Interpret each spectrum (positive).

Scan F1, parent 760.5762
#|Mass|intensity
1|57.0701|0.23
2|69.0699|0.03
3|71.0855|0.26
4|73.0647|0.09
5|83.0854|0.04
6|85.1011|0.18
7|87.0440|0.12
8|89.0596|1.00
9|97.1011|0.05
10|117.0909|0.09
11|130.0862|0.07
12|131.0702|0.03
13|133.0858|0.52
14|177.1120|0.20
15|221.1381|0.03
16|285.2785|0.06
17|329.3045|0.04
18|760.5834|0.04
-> Tentatively CCCCCCCCCCCCCCOCCOCCOCCOCCOCCOCCOCCOCCOCCOCCOCCOCCO or a related isomer (C38H78O13, [M+NH4]+). Confidence 0.53. Retention time: 7.9 min.
Ranked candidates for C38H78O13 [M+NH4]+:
  CCCCCCCCCCCCCCOCCOCCOCCOCCOCCOCCOCCOCCOCCOCCOCCOCCO, p=0.53
  other, p=0.47
Fragment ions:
  57.0701 = C4H9+
  71.0855 = C5H11+
  73.0647 = C4H9O+
  85.1011 = C6H13+
  87.0440 = C4H7O2+
  89.0596 = C4H9O2+
  97.1011 = C7H13+
  117.0909 = C6H13O2+
  133.0858 = C6H13O3+
  177.1120 = C8H17O4+
  285.2785 = C18H37O2+
  760.5834 = precursor

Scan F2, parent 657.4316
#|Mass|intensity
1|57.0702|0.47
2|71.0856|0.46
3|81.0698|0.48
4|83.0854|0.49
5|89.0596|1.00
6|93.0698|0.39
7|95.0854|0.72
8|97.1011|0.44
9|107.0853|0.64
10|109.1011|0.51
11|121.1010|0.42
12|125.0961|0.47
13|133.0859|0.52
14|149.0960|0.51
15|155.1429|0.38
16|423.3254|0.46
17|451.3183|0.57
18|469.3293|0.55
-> Fragments with one fitting formula: 155.1429 C10H19O+, 149.0960 C10H13O+, 133.0859 C6H13O3+, 125.0961 C8H13O+, 121.1010 C9H13+, 109.1011 C8H13+, 107.0853 C8H11+, 97.1011 C7H13+, 95.0854 C7H11+, 93.0698 C7H9+, 89.0596 C4H9O2+, 83.0854 C6H11+, 81.0698 C6H9+, 71.0856 C5H11+, 57.0702 C4H9+. Commonly read as 133.0859 (polyethylene glycol unit), 89.0596 (polyethylene glycol unit), though other structures fit. Tentative formulas, best first: C37H62NaO8+ (score 0.38, explains 100%). Retention time: 7.9 min.

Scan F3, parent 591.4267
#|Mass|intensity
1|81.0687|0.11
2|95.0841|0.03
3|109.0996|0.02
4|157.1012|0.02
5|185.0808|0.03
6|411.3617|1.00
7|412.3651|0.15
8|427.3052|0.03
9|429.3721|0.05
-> Tentatively CCC(CCC(C)C1CCC2C3C(=O)C=C4CC(OC5OC(CO)C(O)C(O)C5O)CCC4(C)C3CCC12C)C(C)C or a related isomer (C35H58O7, [M+H]+). Confidence 0.67. Retention time: 7.9 min.
Ranked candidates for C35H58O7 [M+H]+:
  CCC(CCC(C)C1CCC2C3C(=O)C=C4CC(OC5OC(CO)C(O)C(O)C5O)CCC4(C)C3CCC12C)C(C)C, p=0.67
  other, p=0.33
Fragment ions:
  411.3617 = C29H47O+
  429.3721 = C29H49O2+

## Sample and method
Source given for the study: built environment
Instrument: Q Exactive
Preparation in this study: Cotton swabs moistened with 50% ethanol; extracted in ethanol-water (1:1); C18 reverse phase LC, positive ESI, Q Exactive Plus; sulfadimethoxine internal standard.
Setting: research building
Surface location: core_class_touchscreen
Material: glass surface swab
Extract: 50% ethanol
Method: C18 positive ESI Q Exactive Plus
Study: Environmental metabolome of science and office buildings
Tags: built environment
MassIVE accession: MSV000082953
